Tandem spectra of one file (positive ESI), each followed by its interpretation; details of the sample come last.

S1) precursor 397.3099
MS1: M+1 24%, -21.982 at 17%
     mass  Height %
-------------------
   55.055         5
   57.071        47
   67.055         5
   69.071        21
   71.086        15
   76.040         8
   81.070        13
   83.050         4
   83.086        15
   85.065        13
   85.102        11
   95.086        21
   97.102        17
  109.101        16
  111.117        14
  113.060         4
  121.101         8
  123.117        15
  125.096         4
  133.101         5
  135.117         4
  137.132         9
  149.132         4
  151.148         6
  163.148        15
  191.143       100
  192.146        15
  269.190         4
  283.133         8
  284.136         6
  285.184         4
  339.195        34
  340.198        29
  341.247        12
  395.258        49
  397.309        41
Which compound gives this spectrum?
Tentative composition C27H41O2+. The call may need more than this one scan. Elutes at 926 s. Energy setting: 30.
Peak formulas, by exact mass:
  55.055 C4H7+
  57.071 C4H9+
  67.055 C5H7+
  69.071 C5H9+
  71.086 C5H11+
  81.070 C6H9+
  83.050 C5H7O+
  83.086 C6H11+
  85.065 C5H9O+
  85.102 C6H13+
  95.086 C7H11+
  97.102 C7H13+
  109.101 C8H13+
  111.117 C8H15+
  113.060 C6H9O2+
  121.101 C9H13+
  133.101 C10H13+
  137.132 C10H17+
  149.132 C11H17+
  151.148 C11H19+
  163.148 C12H19+
  191.143 C13H19O+
  285.184 C19H25O2+
  341.247 C23H33O2+ (loss of C4H8)
  397.309 precursor

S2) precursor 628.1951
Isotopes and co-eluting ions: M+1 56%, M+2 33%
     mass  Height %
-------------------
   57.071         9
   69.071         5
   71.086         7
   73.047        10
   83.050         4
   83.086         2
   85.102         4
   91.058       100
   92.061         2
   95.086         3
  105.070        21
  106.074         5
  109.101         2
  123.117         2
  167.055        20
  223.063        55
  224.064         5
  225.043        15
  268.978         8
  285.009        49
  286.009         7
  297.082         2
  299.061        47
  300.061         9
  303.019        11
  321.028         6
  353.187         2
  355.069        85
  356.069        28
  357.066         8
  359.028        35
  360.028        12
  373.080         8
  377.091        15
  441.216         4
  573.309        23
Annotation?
Likely siloxane background ion. Elutes at 927 s. Energy setting: 30.

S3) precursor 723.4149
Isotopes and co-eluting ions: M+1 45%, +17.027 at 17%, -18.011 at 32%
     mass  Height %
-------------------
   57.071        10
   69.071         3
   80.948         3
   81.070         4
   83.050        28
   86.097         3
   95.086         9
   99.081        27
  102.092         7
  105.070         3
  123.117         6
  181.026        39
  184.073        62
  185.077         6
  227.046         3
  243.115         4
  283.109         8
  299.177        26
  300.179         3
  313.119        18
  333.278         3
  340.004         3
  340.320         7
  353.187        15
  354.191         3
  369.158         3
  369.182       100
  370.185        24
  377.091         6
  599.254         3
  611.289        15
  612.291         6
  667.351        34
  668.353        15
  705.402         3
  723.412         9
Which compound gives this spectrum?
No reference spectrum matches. Formula: undetermined. Small ions: 102.092 C5H12NO+, 99.081 C6H11O+, 95.086 C7H11+, 83.050 C5H7O+. Elutes at 928 s. Energy setting: 30.

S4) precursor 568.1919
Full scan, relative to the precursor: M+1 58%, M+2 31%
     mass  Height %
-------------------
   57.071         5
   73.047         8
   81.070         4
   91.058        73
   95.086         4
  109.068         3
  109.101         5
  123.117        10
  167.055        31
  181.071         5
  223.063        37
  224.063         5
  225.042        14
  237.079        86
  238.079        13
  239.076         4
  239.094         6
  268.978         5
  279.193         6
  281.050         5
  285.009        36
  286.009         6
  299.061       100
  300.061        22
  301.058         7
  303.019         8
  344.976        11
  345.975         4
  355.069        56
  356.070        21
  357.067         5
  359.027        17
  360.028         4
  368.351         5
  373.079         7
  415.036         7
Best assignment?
Likely siloxane background ion. Elutes at 928 s. Energy setting: 30.

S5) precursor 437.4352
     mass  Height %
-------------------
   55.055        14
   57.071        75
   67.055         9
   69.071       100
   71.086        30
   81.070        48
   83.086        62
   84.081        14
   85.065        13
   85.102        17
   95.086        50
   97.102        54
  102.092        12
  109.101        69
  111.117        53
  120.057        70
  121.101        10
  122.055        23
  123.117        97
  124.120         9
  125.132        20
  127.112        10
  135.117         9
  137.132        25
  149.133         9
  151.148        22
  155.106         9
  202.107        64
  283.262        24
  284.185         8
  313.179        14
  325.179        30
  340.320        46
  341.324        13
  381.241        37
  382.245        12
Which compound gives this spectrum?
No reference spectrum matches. Formula: undetermined. Small ions: 151.148 C11H19+, 149.133 C11H17+, 137.132 C10H17+, 135.117 C10H15+, 127.112 C8H15O+, 125.132 C9H17+, 121.101 C9H13+, 111.117 C8H15+, 109.101 C8H13+, 102.092 C5H12NO+, 97.102 C7H13+, 95.086 C7H11+, 85.102 C6H13+, 85.065 C5H9O+, 84.081 C5H10N+, 83.086 C6H11+, 81.070 C6H9+, 71.086 C5H11+, 69.071 C5H9+, 67.055 C5H7+. The spectrum may be mixed. Elutes at 929 s. Energy setting: 30.

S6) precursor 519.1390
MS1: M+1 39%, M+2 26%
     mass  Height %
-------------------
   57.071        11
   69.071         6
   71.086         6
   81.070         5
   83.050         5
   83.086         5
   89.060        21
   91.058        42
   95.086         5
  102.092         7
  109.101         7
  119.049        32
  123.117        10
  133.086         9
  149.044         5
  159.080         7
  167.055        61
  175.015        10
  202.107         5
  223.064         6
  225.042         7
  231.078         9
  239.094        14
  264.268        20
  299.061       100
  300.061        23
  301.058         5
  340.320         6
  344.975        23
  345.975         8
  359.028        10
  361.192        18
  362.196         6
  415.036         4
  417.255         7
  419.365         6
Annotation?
Likely siloxane background ion. This scan alone may not settle the call. Elutes at 929 s. Energy setting: 30.

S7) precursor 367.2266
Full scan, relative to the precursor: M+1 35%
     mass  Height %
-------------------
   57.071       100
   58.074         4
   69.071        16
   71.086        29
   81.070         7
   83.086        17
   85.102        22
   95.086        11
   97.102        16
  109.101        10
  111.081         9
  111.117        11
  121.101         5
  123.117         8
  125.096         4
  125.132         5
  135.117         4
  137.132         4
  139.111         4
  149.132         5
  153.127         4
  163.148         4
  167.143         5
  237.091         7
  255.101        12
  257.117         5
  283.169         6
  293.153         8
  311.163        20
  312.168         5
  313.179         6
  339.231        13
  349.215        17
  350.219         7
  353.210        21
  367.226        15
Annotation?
Ion C24H31O3+, likely [M+H]+ of C24H30O3; structure open. Elutes at 930 s. Energy setting: 30.
Peak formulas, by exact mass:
  57.071 C4H9+
  69.071 C5H9+
  71.086 C5H11+
  81.070 C6H9+
  83.086 C6H11+
  85.102 C6H13+
  95.086 C7H11+
  97.102 C7H13+
  109.101 C8H13+
  111.081 C7H11O+
  111.117 C8H15+
  121.101 C9H13+
  125.096 C8H13O+
  125.132 C9H17+
  139.111 C9H15O+
  149.132 C11H17+
  167.143 C11H19O+
  237.091 C16H13O2+
  283.169 C19H23O2+ (loss of C5H8O)
  293.153 C20H21O2+ (loss of C4H10O)
  367.226 precursor

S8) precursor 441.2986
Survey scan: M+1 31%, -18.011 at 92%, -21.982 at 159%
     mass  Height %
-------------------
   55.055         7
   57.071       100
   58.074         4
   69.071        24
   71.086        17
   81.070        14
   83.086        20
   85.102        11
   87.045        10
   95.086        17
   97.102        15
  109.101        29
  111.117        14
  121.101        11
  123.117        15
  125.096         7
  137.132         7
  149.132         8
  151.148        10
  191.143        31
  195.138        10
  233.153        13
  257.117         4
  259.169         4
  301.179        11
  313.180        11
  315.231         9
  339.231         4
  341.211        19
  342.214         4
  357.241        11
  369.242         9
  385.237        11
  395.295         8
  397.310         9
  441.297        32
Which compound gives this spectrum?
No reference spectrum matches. Formula: undetermined. Neutral losses: C4H8 to 385.237. Small ions: 151.148 C11H19+, 149.132 C11H17+, 137.132 C10H17+, 125.096 C8H13O+, 121.101 C9H13+, 111.117 C8H15+, 109.101 C8H13+, 97.102 C7H13+, 95.086 C7H11+, 87.045 C4H7O2+, 85.102 C6H13+, 83.086 C6H11+, 81.070 C6H9+, 71.086 C5H11+, 69.071 C5H9+. Elutes at 930 s. Energy setting: 30.

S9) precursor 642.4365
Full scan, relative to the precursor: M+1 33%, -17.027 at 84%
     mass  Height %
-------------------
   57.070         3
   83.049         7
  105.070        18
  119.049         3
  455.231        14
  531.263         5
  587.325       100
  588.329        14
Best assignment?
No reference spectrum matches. Formula: undetermined. Small ions: 105.070 C8H9+, 83.049 C5H7O+. Elutes at 930 s. Energy setting: 30.

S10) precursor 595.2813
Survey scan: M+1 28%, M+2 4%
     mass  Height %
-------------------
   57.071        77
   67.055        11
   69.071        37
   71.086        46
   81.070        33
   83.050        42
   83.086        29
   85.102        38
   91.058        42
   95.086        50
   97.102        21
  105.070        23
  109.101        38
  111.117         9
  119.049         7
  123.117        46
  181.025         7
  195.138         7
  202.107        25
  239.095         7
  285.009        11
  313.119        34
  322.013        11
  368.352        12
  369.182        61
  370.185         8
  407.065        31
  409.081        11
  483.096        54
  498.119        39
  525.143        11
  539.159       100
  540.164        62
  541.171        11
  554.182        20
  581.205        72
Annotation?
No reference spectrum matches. Formula: undetermined. Small ions: 111.117 C8H15+, 109.101 C8H13+, 105.070 C8H9+, 97.102 C7H13+, 95.086 C7H11+, 85.102 C6H13+, 83.086 C6H11+, 83.050 C5H7O+, 81.070 C6H9+, 71.086 C5H11+, 69.071 C5H9+, 67.055 C5H7+. Elutes at 931 s. Energy setting: 30.

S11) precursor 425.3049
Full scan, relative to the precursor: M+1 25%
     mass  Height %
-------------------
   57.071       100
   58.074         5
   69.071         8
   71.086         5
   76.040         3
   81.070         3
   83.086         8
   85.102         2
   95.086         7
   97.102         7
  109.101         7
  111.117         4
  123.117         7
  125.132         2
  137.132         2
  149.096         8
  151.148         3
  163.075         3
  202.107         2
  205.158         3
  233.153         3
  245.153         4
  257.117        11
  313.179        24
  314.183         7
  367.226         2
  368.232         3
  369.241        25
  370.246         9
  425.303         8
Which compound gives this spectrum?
Ion C28H41O3+, likely [M+H]+ of C28H40O3; structure open. Elutes at 931 s. Energy setting: 30.
Peak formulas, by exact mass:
  57.071 C4H9+
  69.071 C5H9+
  71.086 C5H11+
  83.086 C6H11+
  95.086 C7H11+
  97.102 C7H13+
  109.101 C8H13+
  149.096 C10H13O+
  245.153 C16H21O2+
  257.117 C16H17O3+
  425.303 precursor

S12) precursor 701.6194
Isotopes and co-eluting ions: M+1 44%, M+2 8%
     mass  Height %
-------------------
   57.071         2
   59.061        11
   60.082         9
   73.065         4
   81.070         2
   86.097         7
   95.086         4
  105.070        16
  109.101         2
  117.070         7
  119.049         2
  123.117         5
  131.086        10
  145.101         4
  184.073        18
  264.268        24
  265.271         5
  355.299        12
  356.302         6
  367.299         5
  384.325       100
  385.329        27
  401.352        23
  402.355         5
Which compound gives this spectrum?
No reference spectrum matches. Ranked ion formulas (unconfirmed): C44H81N2O4+ 0.65. Under C44H81N2O4+: fragment formulas: 401.352 C26H45N2O+, 355.299 C25H39O+, 264.268 C18H34N+, 145.101 C11H13+, 131.086 C10H11+, 117.070 C9H9+, 105.070 C8H9+, 86.097 C5H12N+, 60.082 C3H10N+, 59.061 C2H7N2+. Elutes at 931 s. Energy setting: 30.

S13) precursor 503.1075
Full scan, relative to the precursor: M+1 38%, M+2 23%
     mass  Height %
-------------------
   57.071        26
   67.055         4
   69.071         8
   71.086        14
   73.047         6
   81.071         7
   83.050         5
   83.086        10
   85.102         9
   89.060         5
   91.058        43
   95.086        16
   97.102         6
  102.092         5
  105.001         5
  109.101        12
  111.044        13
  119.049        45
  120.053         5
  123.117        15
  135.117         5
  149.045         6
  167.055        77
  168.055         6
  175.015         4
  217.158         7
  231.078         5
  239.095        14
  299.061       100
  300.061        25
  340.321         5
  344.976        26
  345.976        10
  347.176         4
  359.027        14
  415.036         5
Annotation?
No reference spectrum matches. Formula: undetermined. Small ions: 111.044 C6H7O2+, 109.101 C8H13+, 102.092 C5H12NO+, 97.102 C7H13+, 95.086 C7H11+, 85.102 C6H13+, 83.086 C6H11+, 83.050 C5H7O+, 81.071 C6H9+, 71.086 C5H11+, 69.071 C5H9+. Elutes at 931 s. Energy setting: 30.

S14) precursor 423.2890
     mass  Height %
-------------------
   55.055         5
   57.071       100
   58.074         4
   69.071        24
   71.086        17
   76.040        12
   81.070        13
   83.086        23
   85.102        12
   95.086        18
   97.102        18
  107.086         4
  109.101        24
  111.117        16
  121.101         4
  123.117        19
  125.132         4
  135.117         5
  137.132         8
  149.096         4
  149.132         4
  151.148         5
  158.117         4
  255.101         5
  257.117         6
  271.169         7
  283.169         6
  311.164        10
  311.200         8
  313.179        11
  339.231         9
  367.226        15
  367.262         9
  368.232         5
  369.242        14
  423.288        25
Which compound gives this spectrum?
Tentative composition C28H39O3+. The spectrum may be mixed. Elutes at 932 s. Energy setting: 30.
Peak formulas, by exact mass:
  55.055 C4H7+
  57.071 C4H9+
  69.071 C5H9+
  71.086 C5H11+
  81.070 C6H9+
  83.086 C6H11+
  85.102 C6H13+
  95.086 C7H11+
  97.102 C7H13+
  107.086 C8H11+
  109.101 C8H13+
  111.117 C8H15+
  121.101 C9H13+
  125.132 C9H17+
  135.117 C10H15+
  137.132 C10H17+
  149.132 C11H17+
  151.148 C11H19+
  255.101 C16H15O3+
  257.117 C16H17O3+
  271.169 C18H23O2+
  283.169 C19H23O2+
  311.164 C20H23O3+
  367.226 C24H31O3+ (loss of C4H8)
  423.288 precursor

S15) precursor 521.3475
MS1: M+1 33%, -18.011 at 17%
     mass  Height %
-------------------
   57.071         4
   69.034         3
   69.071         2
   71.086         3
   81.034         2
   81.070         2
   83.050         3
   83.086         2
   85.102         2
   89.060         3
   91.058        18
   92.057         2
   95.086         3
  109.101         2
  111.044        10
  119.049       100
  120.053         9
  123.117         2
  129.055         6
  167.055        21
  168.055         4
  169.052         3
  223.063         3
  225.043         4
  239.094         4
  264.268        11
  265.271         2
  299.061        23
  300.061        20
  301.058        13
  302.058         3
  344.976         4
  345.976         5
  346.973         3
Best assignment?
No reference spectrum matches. Formula: undetermined. Small ions: 129.055 C6H9O3+, 111.044 C6H7O2+. Elutes at 933 s. Energy setting: 30.

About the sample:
Organism or sample type: Cricetulus griseus
Acquired on: Thermo Q Exactive Orbitrap
Run details: extract: acidified chloroform/methanol (1:2); material: Golgi membrane from CHO cells; chromatography: Reversed phase; ACQUITY BEH C8 column (2.1 × 100 mm, 1.7 µm); Golgi membrane sample
Dataset: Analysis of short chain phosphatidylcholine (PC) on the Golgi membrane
